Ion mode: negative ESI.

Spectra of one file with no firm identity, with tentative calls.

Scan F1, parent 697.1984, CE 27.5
strong (>30%): 697.1978 [C31H37O18- precursor]
medium (5-30%): 327.0866 269.0456 [C15H9O5-] 299.0920 [C17H15O5-] 297.0396 159.0452 [C10H7O2-] 87.0088 [C3H3O3-] 312.0631 271.0611 [C15H11O5-] 284.0691 [C16H12O5-•] 286.0849 [C16H14O5-•] 353.1039 [C20H17O6-] 225.0559 [C14H9O3-] 281.0455 [C16H9O5-] 327.1234 [C19H19O5-] 565.1940 [C27H33O13-] 253.0508 [C15H9O4-] 301.1078 [C17H17O5-] 325.0715 [C18H13O6-]
weak (<5%): 637.1745 173.0604 [C11H9O2-] 241.0499
-> Ion formula probably C31H37O18-.

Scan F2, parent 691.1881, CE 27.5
strong (>30%): 691.1865 [C32H35O17- precursor] 178.9985 151.0036 152.0115 [C7H4O4-•] 215.0712 [C13H11O3-]
medium (5-30%): 124.0167 [C6H4O3-•] 107.0139 379.0817 [C21H15O7-] 397.0928 [C21H17O8-] 125.0247 [C6H5O3-] 300.0271 [C15H8O7-•] 189.0556 [C11H9O3-] 63.0239 [C5H3-] 241.0498
weak (<5%): 83.0137 [C4H3O2-] 93.0345 [C6H5O-] 191.0553 243.0656 65.0032 [C4HO-] 59.0137 [C2H3O2-] 173.0453 [C7H9O5-] 96.9603
-> Likely formula C32H36O17 ([M-H]-, ion C32H35O17-).

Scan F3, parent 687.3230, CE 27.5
strong (>30%): 687.3226 [C33H51O15- precursor] 209.1182 [C12H17O3-] 197.1182 [C11H17O3-]
medium (5-30%): 59.0137 [C2H3O2-] 71.0138 [C3H3O2-] 179.1076 [C11H15O2-]
weak (<5%): 101.0245 [C4H5O3-] 163.1129 [C11H15O-] 69.0345 [C4H5O-] 83.0502 [C5H7O-] 87.0087 [C3H3O3-] 227.1288 [C12H19O4-] 198.1213 253.0927 [C9H17O8-] 89.0245 [C3H5O3-] 165.1283 [C11H17O-] 210.1215 241.1073 161.0968 [C11H13O-] 85.0295 [C4H5O2-] 113.0243 [C5H5O3-] 125.0974 [C8H13O-]
-> Likely formula C33H52O15 ([M-H]-, ion C33H51O15-).

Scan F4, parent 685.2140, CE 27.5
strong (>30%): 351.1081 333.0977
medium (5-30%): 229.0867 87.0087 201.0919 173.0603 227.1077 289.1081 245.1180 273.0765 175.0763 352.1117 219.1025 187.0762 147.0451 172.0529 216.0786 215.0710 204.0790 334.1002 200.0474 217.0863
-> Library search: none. Tentative formulas, best first: C34H37O15-, score 0.89. If right, neutral C34H38O15, [M-H]-. Under C34H37O15-: assigned ions: 351.1081 C17H19O8-, 333.0977 C17H17O7-, 289.1081 C16H17O5-, 273.0765 C15H13O5-, 245.1180 C15H17O3-, 229.0867 C14H13O3-, 227.1077 C15H15O2-, 219.1025 C13H15O3-, 215.0710 C13H11O3-, 201.0919 C13H13O2-, 187.0762 C12H11O2-, 175.0763 C11H11O2-, 173.0603 C11H9O2-, 147.0451 C9H7O2-, 87.0087 C3H3O3-.

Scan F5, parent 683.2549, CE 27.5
strong (>30%): 147.0452 [C9H7O2-] 137.0244 [C7H5O3-] 683.2598 [C32H43O16- precursor] 148.0531 [C9H8O2-•] 192.0427 [C10H8O4-•] 236.0323 [C11H8O6-•]
medium (5-30%): 87.0087 [C3H3O3-] 139.0401 [C7H7O3-] 284.0326 [C15H8O6-•] 341.1755 [C21H25O4-] 121.0295 [C7H5O2-] 163.0401 [C9H7O3-] 299.0553 639.2639 59.0138 [C2H3O2-] 207.0297 [C10H7O5-] 224.0325 133.0296 [C8H5O2-] 595.2770 [C30H43O12- (loss of C2O4)] 665.2526 130.9986 [C4H3O5-] 164.0479
-> Ion formula probably C32H43O16-.

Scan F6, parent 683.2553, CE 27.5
strong (>30%): 147.0452 [C9H7O2-] 683.2578 [C32H43O16- precursor] 137.0244 [C7H5O3-] 148.0531 [C9H8O2-•] 192.0427 [C10H8O4-•]
medium (5-30%): 236.0324 [C11H8O6-•] 139.0401 [C7H7O3-] 87.0088 [C3H3O3-] 121.0295 [C7H5O2-] 211.1337 [C12H19O3-] 119.0502 [C8H7O-] 639.2690 [C31H43O14- (loss of CO2)] 218.0219 59.0138 [C2H3O2-] 207.0295 [C10H7O5-] 191.0350 [C10H7O4-] 163.0402 [C9H7O3-] 105.0346 [C7H5O-] 91.0554 [C7H7-] 145.0292 [C9H5O2-] 133.0293 [C8H5O2-] 284.0322
-> Ion formula probably C32H43O16-.

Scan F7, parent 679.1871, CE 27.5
strong (>30%): 353.1026 [C20H17O6-] 679.1872 [C31H35O17- precursor] 338.0790 [C19H14O6-•] 635.1985 [C30H35O15- (loss of CO2)] 323.0557 [C18H11O6-] 277.0505 [C17H9O4-] 337.0714 [C19H13O6-]
medium (5-30%): 591.2084 [C29H35O13- (loss of C2O4)] 397.0925 [C21H17O8-] 295.0609 [C17H11O5-] 322.0473 305.0456 661.1778 [C31H33O16- (loss of H2O)] 159.0451 [C10H7O2-] 173.0605 [C11H9O2-] 249.0551 71.0138 [C3H3O2-] 354.1060 267.0671 [C16H11O4-] 279.0647 59.0138 [C2H3O2-] 85.0296 [C4H5O2-]
-> Ion formula probably C31H35O17-.

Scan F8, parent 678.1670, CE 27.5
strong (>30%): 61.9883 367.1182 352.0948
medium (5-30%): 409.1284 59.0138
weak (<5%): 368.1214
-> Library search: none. Tentative formulas, best first: C23H37NO20P-, score 0.21. Small ions: 59.0138 C2H3O2-.

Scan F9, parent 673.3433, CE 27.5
strong (>30%): 209.1181 [C12H17O3-]
medium (5-30%): 227.1287 [C12H19O4-] 149.0455 [C5H9O5-] 253.0928 [C9H17O8-] 210.1215
-> Probably MGDG 24:4;O4, C33H54O14, as [M-H]-.

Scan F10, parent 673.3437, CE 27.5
strong (>30%): 209.1181 [C12H17O3-]
medium (5-30%): 227.1287 [C12H19O4-] 210.1214 253.0928 [C9H17O8-]
weak (<5%): 83.0502 [C5H7O-]
-> Probably MGDG 24:4;O4, C33H54O14, as [M-H]-.

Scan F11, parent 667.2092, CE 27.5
strong (>30%): 293.1240 [C12H21O8-] 125.0244 [C6H5O3-] 131.0714 [C6H11O3-]
medium (5-30%): 59.0138 [C2H3O2-] 71.0138 [C3H3O2-] 89.0244 [C3H5O3-] 97.0294 [C5H5O2-] 101.0243 [C4H5O3-] 85.0659 [C5H9O-] 294.1275
weak (<5%): 119.0349 [C4H7O4-]
-> Ion formula probably C27H39O19-.

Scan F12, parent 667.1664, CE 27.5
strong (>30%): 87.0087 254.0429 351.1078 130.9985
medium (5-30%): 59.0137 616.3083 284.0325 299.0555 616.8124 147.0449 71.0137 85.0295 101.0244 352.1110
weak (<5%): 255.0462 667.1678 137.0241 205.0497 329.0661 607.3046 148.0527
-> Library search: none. No confident formula. Small ions: 101.0244 C4H5O3-, 87.0087 C3H3O3-, 85.0295 C4H5O2-, 71.0137 C3H3O2-, 59.0137 C2H3O2-.

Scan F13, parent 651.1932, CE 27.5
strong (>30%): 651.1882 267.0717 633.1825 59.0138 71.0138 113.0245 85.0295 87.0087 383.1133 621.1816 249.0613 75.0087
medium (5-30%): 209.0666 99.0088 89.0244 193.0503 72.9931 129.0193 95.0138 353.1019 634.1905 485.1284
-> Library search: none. Tentative formulas, best first: C30H35O16-, score 0.72; C23H40O19P-, score 0.21. If right, neutral C30H36O16, [M-H]-. Under C30H35O16-: fragment formulas: 633.1825 C30H33O15-, 621.1816 C29H33O15-, 383.1133 C21H19O7-, 267.0717 C9H15O9-, 249.0613 C9H13O8-, 209.0666 C7H13O7-, 193.0503 C10H9O4-, 129.0193 C5H5O4-, 113.0245 C5H5O3-, 99.0088 C4H3O3-, 95.0138 C5H3O2-, 89.0244 C3H5O3-, 87.0087 C3H3O3-, 85.0295 C4H5O2-, 75.0087 C2H3O3-, 72.9931 C2HO3-, 71.0138 C3H3O2-, 59.0138 C2H3O2-. Mass differences fit H2O to 633.1825.

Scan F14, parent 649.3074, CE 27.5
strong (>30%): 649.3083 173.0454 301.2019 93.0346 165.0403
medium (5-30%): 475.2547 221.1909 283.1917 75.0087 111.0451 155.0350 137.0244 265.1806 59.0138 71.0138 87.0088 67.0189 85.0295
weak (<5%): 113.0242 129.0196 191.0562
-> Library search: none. Tentative formulas, best first: C30H49O15-, score 0.89. Under C30H49O15-: fragment formulas: 475.2547 C23H39O10-, 301.2019 C16H29O5-, 283.1917 C16H27O4-, 265.1806 C16H25O3-, 221.1909 C15H25O-, 191.0562 C7H11O6-, 173.0454 C7H9O5-, 165.0403 C5H9O6-, 155.0350 C7H7O4-, 137.0244 C7H5O3-, 129.0196 C5H5O4-, 113.0242 C5H5O3-, 111.0451 C6H7O2-, 93.0346 C6H5O-, 87.0088 C3H3O3-, 85.0295 C4H5O2-, 75.0087 C2H3O3-, 71.0138 C3H3O2-, 67.0189 C4H3O-, 59.0138 C2H3O2-.

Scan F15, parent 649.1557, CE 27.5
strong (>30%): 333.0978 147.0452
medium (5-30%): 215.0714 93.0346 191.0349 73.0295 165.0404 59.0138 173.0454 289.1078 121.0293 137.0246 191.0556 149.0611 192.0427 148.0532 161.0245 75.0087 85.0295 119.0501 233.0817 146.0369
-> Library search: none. Tentative formulas, best first: C33H29O14-, score 0.68. If right, neutral C33H30O14, [M-H]-. Under C33H29O14-: peaks explained: 333.0978 C17H17O7-, 289.1078 C16H17O5-, 233.0817 C13H13O4-, 215.0714 C13H11O3-, 191.0556 C7H11O6-, 191.0349 C10H7O4-, 173.0454 C7H9O5-, 165.0404 C5H9O6-, 161.0245 C9H5O3-, 149.0611 C9H9O2-, 147.0452 C9H7O2-, 137.0246 C7H5O3-, 121.0293 C7H5O2-, 119.0501 C8H7O-, 93.0346 C6H5O-, 85.0295 C4H5O2-, 75.0087 C2H3O3-, 73.0295 C3H5O2-, 59.0138 C2H3O2-.

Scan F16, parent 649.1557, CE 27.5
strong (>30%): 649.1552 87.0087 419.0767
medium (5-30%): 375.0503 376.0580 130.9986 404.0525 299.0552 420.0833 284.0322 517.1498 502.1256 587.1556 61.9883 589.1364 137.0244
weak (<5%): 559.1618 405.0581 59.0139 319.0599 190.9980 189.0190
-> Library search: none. No confident formula. Mass differences fit C2H4O2 to 589.1364. Small ions: 87.0087 C3H3O3-, 59.0139 C2H3O2-.

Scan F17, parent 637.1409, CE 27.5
strong (>30%): 369.0976 [C20H17O7-] 343.1184 [C19H19O6-]
medium (5-30%): 326.0792 [C18H14O6-•] 311.0557 [C17H11O6-] 387.1089 [C20H19O8-] 296.0329 354.0740 [C19H14O7-•] 59.0137 [C2H3O2-] 370.1006 189.0556 [C11H9O3-] 175.0399 [C10H7O3-] 328.0944 173.0454 [C7H9O5-] 327.0866 71.0137 [C3H3O2-] 93.0346 [C6H5O-] 176.0475 313.0715 [C17H13O6-] 206.0817
weak (<5%): 87.0088 [C3H3O3-] 188.0479 270.0531
-> Ion formula probably C28H29O17-.

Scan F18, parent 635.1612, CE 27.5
strong (>30%): 299.0558 [C16H11O6-] 284.0323 [C15H8O6-•]
medium (5-30%): 240.0425 300.0593 285.0359
weak (<5%): 255.0296 283.0247
-> Tentatively COc1ccc(-c2cc(=O)c3c(O)cc(OC4OC(COC(C)=O)C(O)C(O)C4OC4OCC(O)(CO)C4O)cc3o2)cc1O or a related isomer (C29H32O16, [M-H]-).

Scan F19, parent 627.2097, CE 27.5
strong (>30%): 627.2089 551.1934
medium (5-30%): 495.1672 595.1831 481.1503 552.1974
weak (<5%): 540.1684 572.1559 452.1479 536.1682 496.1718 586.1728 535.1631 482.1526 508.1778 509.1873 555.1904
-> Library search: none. No confident formula. Mass differences fit CH4O to 595.1831, C5H8O4 to 495.1672.

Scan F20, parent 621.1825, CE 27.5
strong (>30%): 621.1813 [C29H33O15- precursor] 267.0712 603.1716 [C29H31O14- (loss of H2O)] 85.0295 [C4H5O2-] 591.1715 [C28H31O14- (loss of CH2O)] 113.0245 [C5H5O3-] 353.1029 [C20H17O6-] 71.0138 [C3H3O2-] 59.0138 [C2H3O2-] 75.0087 [C2H3O3-] 249.0612 [C9H13O8-]
medium (5-30%): 99.0088 [C4H3O3-] 87.0087 [C3H3O3-] 165.0406 [C5H9O6-] 96.9600 279.0656 323.0921 [C19H15O5-] 89.0244 [C3H5O3-] 72.9930 [C2HO3-] 338.0787 485.1297 [C21H25O13-] 284.0330 [C15H8O6-•]
-> Composition C29H33O15-; not identified further.

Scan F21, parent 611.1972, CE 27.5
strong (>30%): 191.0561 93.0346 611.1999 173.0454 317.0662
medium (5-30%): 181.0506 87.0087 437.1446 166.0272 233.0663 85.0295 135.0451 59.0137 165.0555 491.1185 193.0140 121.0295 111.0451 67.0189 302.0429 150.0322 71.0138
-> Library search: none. Tentative formulas, best first: C28H35O15-, score 0.66; C21H40O18P-, score 0.25. If right, neutral C28H36O15, [M-H]-. Under C28H35O15-: main product ions: 437.1446 C21H25O10-, 317.0662 C16H13O7-, 233.0663 C9H13O7-, 193.0140 C9H5O5-, 191.0561 C7H11O6-, 181.0506 C9H9O4-, 173.0454 C7H9O5-, 165.0555 C9H9O3-, 135.0451 C8H7O2-, 121.0295 C7H5O2-, 111.0451 C6H7O2-, 93.0346 C6H5O-, 87.0087 C3H3O3-, 85.0295 C4H5O2-, 71.0138 C3H3O2-, 67.0189 C4H3O-, 59.0137 C2H3O2-.

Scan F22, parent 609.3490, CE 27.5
strong (>30%): 505.3379 [C26H49O9-] 59.0138 [C2H3O2-]
medium (5-30%): 523.3482 [C26H51O10- (loss of C3H2O3)] 565.3599 [C28H53O11- (loss of CO2)] 71.0137 [C3H3O2-] 361.2959 [C20H41O5-] 85.0295 [C4H5O2-] 506.3400 101.0243 [C4H5O3-] 57.0345 [C3H5O-] 165.0408 [C5H9O6-] 113.0247 [C5H5O3-] 88.9880 [C2HO4-] 83.0137 [C4H3O2-]
weak (<5%): 73.0294 [C3H5O2-] 75.0087 [C2H3O3-]
-> Likely formula C29H54O13 ([M-H]-, ion C29H53O13-).
